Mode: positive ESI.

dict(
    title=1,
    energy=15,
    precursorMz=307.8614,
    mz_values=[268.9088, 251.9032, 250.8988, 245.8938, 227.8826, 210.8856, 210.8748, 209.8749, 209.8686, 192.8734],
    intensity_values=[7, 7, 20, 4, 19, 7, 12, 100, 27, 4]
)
Likely inorganic or metal-containing ion. This scan alone may not settle the call. tR 23.7 min.

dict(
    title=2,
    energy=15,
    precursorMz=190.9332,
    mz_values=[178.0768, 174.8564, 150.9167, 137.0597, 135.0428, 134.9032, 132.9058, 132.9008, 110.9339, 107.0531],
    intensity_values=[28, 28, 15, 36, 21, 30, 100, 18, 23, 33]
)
Likely inorganic or metal-containing ion. This scan alone may not settle the call. tR 23.8 min.

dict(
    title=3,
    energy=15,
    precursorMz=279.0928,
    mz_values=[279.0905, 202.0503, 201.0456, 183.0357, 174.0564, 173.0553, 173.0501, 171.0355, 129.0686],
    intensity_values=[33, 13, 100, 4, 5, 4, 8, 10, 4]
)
[M+H]+ of C18H15OP; best candidate, uncertain: Triphenylphosphine oxide, O=P(c1ccccc1)(c1ccccc1)c1ccccc1. Likely class: Benzene and substituted derivatives. This scan alone may not settle the call. tR 24.0 min.
Chance of each structure for C18H15OP [M+H]+: Triphenylphosphine oxide, O=P(c1ccccc1)(c1ccccc1)c1ccccc1: 58% | other: 42%
Annotated peaks: 201.0456 = C12H10OP+ | 279.0905 = C18H16OP+ (precursor)

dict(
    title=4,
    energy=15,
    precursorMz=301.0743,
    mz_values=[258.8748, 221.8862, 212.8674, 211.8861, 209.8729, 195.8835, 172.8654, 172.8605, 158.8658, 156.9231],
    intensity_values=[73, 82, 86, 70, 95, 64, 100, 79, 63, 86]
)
Ion formula C18H15NaOP+; adduct and structure open. Another ion of the same compound would help confirm this. Much of the strong signal is not assigned to this ion. tR 24.0 min.

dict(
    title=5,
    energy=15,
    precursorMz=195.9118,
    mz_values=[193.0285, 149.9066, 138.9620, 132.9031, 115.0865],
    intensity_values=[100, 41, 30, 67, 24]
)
Losses from the precursor: CH2O2 to 149.9066. tR 24.0 min.

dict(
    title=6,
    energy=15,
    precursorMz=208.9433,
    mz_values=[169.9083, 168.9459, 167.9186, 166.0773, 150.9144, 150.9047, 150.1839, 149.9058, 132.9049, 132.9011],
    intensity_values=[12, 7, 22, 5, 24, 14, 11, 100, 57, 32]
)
Likely inorganic or metal-containing ion. tR 24.1 min.

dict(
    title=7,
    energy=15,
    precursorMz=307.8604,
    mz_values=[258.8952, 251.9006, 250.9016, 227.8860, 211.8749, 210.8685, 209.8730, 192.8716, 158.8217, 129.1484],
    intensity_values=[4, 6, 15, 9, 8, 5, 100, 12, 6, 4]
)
Likely inorganic or metal-containing ion. This scan alone may not settle the call. tR 24.1 min.

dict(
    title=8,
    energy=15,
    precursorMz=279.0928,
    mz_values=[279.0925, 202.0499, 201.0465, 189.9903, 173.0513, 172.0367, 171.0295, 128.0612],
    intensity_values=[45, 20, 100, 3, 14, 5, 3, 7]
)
[M+H]+ of C18H15OP; best candidate, uncertain: Triphenylphosphine oxide, O=P(c1ccccc1)(c1ccccc1)c1ccccc1. Likely class: Benzene and substituted derivatives. This scan alone may not settle the call. tR 24.3 min.
Chance of each structure for C18H15OP [M+H]+: Triphenylphosphine oxide, O=P(c1ccccc1)(c1ccccc1)c1ccccc1: 70% | other: 30%
Annotated peaks: 201.0465 = C12H10OP+ | 279.0925 = C18H16OP+ (precursor)

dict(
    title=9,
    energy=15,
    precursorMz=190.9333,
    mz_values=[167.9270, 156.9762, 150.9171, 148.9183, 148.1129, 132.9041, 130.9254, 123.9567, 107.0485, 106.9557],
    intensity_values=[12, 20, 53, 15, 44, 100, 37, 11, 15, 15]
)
Likely inorganic or metal-containing ion. This scan alone may not settle the call. tR 24.4 min.

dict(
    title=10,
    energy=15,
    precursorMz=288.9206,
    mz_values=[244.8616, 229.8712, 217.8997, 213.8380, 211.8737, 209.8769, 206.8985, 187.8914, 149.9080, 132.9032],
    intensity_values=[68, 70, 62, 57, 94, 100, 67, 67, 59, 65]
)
Unknown. tR 24.5 min.

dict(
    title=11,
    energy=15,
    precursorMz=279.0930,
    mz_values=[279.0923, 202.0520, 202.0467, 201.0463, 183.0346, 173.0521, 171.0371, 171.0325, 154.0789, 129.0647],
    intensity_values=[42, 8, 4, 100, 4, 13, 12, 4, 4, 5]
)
Likely Triphenylphosphine oxide, O=P(c1ccccc1)(c1ccccc1)c1ccccc1 or a close isomer (C18H15OP, [M+H]+). Likely class: Benzene and substituted derivatives. tR 25.0 min.
Chance of each structure for C18H15OP [M+H]+: Triphenylphosphine oxide, O=P(c1ccccc1)(c1ccccc1)c1ccccc1: 35% | other: 65%
Annotated peaks: 201.0463 = C12H10OP+ | 279.0923 = C18H16OP+ (precursor)

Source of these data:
Mass spectrometer: Waters SYNAPT G2-S
